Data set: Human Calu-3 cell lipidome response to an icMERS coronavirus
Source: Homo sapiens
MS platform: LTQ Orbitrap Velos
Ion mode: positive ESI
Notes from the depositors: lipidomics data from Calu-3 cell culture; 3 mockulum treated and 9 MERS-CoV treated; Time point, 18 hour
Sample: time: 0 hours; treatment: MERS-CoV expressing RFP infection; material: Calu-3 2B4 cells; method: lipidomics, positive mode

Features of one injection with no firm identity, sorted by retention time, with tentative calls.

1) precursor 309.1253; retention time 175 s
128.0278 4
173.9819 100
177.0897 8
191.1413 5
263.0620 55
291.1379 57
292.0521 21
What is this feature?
Ion formula C15H21N2O3S+; adduct and structure open. A better scan would help confirm this. Much of the strong signal is not assigned to this ion.

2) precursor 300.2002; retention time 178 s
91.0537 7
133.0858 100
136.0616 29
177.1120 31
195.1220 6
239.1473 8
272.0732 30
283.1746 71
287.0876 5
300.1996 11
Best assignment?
C12H26O7, seen as [M+NH4]+; assigned to Hexaethylene glycol, OCCOCCOCCOCCOCCOCCO. Class: Organooxygen compounds. A better scan would help confirm this.
Peaks: 300.1996 precursor; 283.1746 C12H27O7+ (NH3 lost); 195.1220 C8H19O5+ (piece *OCCOCCOCCOCCO); 133.0858 C6H13O3+ (piece *CCOCCOCCO); 91.0537 C7H7+
Ranked candidates for C12H26O7 [M+NH4]+: Hexaethylene glycol, OCCOCCOCCOCCOCCOCCO, p=90%; something else, p=10%

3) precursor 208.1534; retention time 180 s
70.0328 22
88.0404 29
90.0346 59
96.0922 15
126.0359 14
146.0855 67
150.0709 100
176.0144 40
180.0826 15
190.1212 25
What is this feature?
Ion formula probably C9H22NO4+. A better scan would help confirm this. Much of the strong signal is not assigned to this ion.

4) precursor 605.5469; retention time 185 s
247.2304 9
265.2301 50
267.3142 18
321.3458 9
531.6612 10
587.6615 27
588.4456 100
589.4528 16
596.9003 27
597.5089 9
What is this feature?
Ion formula C39H73O4+; adduct and structure open. A better scan would help confirm this. Much of the strong signal is not assigned to this ion.

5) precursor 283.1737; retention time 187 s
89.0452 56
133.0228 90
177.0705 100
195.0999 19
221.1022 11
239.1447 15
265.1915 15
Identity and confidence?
Ion formula probably C12H27O7+. A better scan would help confirm this. Much of the strong signal is not assigned to this ion.

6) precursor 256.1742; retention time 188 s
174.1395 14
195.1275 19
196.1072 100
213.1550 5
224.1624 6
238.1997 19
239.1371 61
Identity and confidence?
Ion formula probably C10H26NO6+. This ion alone may not settle the call. Much of the strong signal is not assigned to this ion.

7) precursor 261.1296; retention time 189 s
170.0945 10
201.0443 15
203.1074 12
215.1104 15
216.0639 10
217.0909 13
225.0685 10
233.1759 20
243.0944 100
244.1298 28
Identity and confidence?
Ion formula C10H22NaO6+; adduct and structure open. This ion alone may not settle the call. Much of the strong signal is not assigned to this ion.

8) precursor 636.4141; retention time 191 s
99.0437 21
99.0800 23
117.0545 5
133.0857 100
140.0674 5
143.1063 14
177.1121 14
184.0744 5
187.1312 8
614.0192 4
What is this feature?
Ion formula probably C28H62NO14+.
Peaks: 177.1121 C8H17O4+; 143.1063 C8H15O2+; 133.0857 C6H13O3+; 117.0545 C5H9O3+; 99.0800 C6H11O+; 99.0437 C5H7O2+
Ranked candidates for C28H58O14 [M+NH4]+: OCCOCCOCCOCCOCCOCCOCCCCOCCOCCOCCOCCOCCOCCO (in silico), p=8%; OCCOCCOCCOCCOCCOCCCCOCCOCCOCCOCCOCCOCCOCCO (in silico), p=3%; something else, p=89%
